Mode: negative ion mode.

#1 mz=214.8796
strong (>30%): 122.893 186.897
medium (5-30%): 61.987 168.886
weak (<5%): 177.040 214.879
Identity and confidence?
Likely inorganic or metal-containing ion. Retention time: 4.0 min. Collision energy 30.

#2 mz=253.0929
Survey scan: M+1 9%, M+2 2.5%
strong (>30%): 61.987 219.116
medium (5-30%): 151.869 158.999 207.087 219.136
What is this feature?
Ion formula probably C9H17O8-. This scan alone may not settle the call. Much of the strong signal is not assigned to this ion. Retention time: 4.0 min. Collision energy 30.

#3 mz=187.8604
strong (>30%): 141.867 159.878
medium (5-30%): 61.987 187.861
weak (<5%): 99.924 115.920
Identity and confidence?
Likely inorganic or metal-containing ion. Retention time: 4.0 min. Collision energy 30.

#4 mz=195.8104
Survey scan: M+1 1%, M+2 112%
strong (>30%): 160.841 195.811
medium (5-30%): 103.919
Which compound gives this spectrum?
Likely inorganic or metal-containing ion. Retention time: 4.0 min. Collision energy 30.

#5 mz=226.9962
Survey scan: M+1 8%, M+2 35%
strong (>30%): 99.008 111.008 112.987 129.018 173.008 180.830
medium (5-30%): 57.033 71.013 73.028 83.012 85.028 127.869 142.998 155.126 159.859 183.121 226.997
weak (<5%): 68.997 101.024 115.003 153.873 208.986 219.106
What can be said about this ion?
C6H8ClO7-; most likely C6H9ClO7 as [M-H]-. No structure assigned. Retention time: 4.0 min. Collision energy 30.
Peaks:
  226.997 = C6H8ClO7- (precursor)
  173.008 = C6H5O6- loss of H3ClO
  142.998 = C5H3O5- loss of CH5ClO2
  129.018 = C5H5O4- loss of CH3ClO3
  112.987 = C4HO4- loss of C2H7ClO3
  111.008 = C5H3O3- loss of CH5ClO4
  99.008 = C4H3O3- loss of C2H5ClO4
  85.028 = C4H5O2- loss of C2H3ClO5
  83.012 = C4H3O2- loss of C2H5ClO5
  73.028 = C3H5O2- loss of C3H3ClO5
  71.013 = C3H3O2- loss of C3H5ClO5
  57.033 = C3H5O- loss of C3H3ClO6
Possible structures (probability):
  O=C1OC(C(O)CO)C2(O)OC12O as [M+Cl]-, p=0.08
  5-[(1S)-1,2-dihydroxyethyl]-4-hydroperoxyoxolane-2,3-dione, O=C1OC(C(O)CO)C(OO)C1=O as [M+Cl]-, p=0.07
  5-[(1S)-1,2-dihydroxyethyl]-3,3-dihydroxyoxolane-2,4-dione, O=C1OC(C(O)CO)C(=O)C1(O)O as [M+Cl]-, p=0.06
  O=C(O)C(O)C(O)C(Cl)C(O)C(=O)O as [M-H]- (in silico), p=0.04
  none of these, p=0.75

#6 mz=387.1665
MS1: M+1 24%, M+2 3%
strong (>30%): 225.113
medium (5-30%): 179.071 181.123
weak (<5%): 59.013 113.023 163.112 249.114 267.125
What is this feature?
C18H27O9-; most likely C18H28O9 as [M-H]-. No structure assigned. Retention time: 4.0 min. Collision energy 30.
Peaks:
  225.113 = C12H17O4- loss of C6H10O5
  181.123 = C11H17O2-
  179.071 = C10H11O3-

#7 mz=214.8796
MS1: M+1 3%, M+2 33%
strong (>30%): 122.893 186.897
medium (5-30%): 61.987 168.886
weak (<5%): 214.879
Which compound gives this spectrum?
Likely inorganic or metal-containing ion. Retention time: 4.0 min. Collision energy 30.

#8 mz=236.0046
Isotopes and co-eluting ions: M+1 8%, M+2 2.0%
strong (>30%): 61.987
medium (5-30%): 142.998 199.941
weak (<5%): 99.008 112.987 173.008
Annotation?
Candidate ion formulas, none certain: C6H6NO9-, score 0.59; C7H10NO4S2-, score 0.40. Retention time: 4.0 min. Collision energy 30.

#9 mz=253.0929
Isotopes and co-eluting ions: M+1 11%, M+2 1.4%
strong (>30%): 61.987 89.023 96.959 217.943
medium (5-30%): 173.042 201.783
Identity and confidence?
Ion formula probably C9H17O8-. This scan alone may not settle the call. Much of the strong signal is not assigned to this ion. Retention time: 4.1 min. Collision energy 30.

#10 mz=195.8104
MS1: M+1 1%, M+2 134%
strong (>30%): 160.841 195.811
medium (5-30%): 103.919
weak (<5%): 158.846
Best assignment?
Likely inorganic or metal-containing ion. Retention time: 4.1 min. Collision energy 30.

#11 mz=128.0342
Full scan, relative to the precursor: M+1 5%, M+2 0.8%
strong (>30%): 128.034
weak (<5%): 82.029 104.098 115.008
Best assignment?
Ion formula probably C5H6NO3-. Retention time: 4.1 min. Collision energy 30.
Peaks:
  128.034 = C5H6NO3- (precursor)
  82.029 = C4H4NO- loss of CH2O2

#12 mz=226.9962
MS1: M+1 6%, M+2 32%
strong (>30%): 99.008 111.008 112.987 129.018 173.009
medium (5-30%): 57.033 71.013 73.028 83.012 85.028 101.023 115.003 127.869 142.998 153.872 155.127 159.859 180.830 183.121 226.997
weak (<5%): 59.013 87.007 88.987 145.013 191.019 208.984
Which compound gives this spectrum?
C6H8ClO7-; most likely C6H9ClO7 as [M-H]-. No structure assigned. Retention time: 4.1 min. Collision energy 30.
Peaks:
  226.997 = C6H8ClO7- (precursor)
  173.009 = C6H5O6- loss of H3ClO
  142.998 = C5H3O5- loss of CH5ClO2
  129.018 = C5H5O4- loss of CH3ClO3
  115.003 = C4H3O4- loss of C2H5ClO3
  112.987 = C4HO4- loss of C2H7ClO3
  111.008 = C5H3O3- loss of CH5ClO4
  101.023 = C4H5O3- loss of C2H3ClO4
  99.008 = C4H3O3- loss of C2H5ClO4
  85.028 = C4H5O2- loss of C2H3ClO5
  83.012 = C4H3O2- loss of C2H5ClO5
  73.028 = C3H5O2- loss of C3H3ClO5
  71.013 = C3H3O2- loss of C3H5ClO5
  57.033 = C3H5O- loss of C3H3ClO6
Possible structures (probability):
  O=C1OC(C(O)CO)C2(O)OC12O as [M+Cl]-, p=0.08
  5-[(1S)-1,2-dihydroxyethyl]-4-hydroperoxyoxolane-2,3-dione, O=C1OC(C(O)CO)C(OO)C1=O as [M+Cl]-, p=0.07
  5-[(1S)-1,2-dihydroxyethyl]-3,3-dihydroxyoxolane-2,4-dione, O=C1OC(C(O)CO)C(=O)C1(O)O as [M+Cl]-, p=0.06
  O=C(O)C(O)C(O)C(Cl)C(O)C(=O)O as [M-H]- (in silico), p=0.04
  none of these, p=0.75

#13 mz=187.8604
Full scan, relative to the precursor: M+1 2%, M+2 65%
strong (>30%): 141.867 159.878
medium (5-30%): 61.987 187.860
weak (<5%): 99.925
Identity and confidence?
Likely inorganic or metal-containing ion. Retention time: 4.1 min. Collision energy 30.

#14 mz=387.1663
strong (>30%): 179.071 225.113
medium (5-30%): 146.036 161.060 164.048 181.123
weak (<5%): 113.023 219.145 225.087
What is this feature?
C18H27O9-; most likely C18H28O9 as [M-H]-. No structure assigned. This scan alone may not settle the call. The spectrum may be mixed. Retention time: 4.1 min. Collision energy 30.
Peaks:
  181.123 = C11H17O2-
  179.071 = C10H11O3-
  161.060 = C10H9O2-

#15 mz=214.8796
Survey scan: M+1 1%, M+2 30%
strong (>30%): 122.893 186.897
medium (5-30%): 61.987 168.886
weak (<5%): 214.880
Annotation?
Likely inorganic or metal-containing ion. Retention time: 4.1 min. Collision energy 30.

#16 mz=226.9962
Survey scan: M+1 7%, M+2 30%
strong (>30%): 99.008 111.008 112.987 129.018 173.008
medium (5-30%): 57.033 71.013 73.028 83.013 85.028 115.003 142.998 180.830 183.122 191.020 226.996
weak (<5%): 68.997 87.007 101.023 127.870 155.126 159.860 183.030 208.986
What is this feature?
C6H8ClO7-; most likely C6H9ClO7 as [M-H]-. No structure assigned. Retention time: 4.1 min. Collision energy 30.
Peaks:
  226.996 = C6H8ClO7- (precursor)
  173.008 = C6H5O6- loss of H3ClO
  142.998 = C5H3O5- loss of CH5ClO2
  129.018 = C5H5O4- loss of CH3ClO3
  115.003 = C4H3O4- loss of C2H5ClO3
  112.987 = C4HO4- loss of C2H7ClO3
  111.008 = C5H3O3- loss of CH5ClO4
  101.023 = C4H5O3- loss of C2H3ClO4
  99.008 = C4H3O3- loss of C2H5ClO4
  85.028 = C4H5O2- loss of C2H3ClO5
  83.013 = C4H3O2- loss of C2H5ClO5
  73.028 = C3H5O2- loss of C3H3ClO5
  71.013 = C3H3O2- loss of C3H5ClO5
  57.033 = C3H5O- loss of C3H3ClO6
Possible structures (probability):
  O=C1OC(C(O)CO)C2(O)OC12O as [M+Cl]-, p=0.08
  5-[(1S)-1,2-dihydroxyethyl]-4-hydroperoxyoxolane-2,3-dione, O=C1OC(C(O)CO)C(OO)C1=O as [M+Cl]-, p=0.07
  5-[(1S)-1,2-dihydroxyethyl]-3,3-dihydroxyoxolane-2,4-dione, O=C1OC(C(O)CO)C(=O)C1(O)O as [M+Cl]-, p=0.06
  O=C(O)C(O)C(O)C(Cl)C(O)C(=O)O as [M-H]- (in silico), p=0.04
  none of these, p=0.75

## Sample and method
Organism: Arabidopsis thaliana
Mass spectrometer: Thermo Q Exactive HF hybrid Orbitrap
This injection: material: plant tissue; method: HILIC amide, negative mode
Project: Arabidopsis Nit1 knockout metabolomics
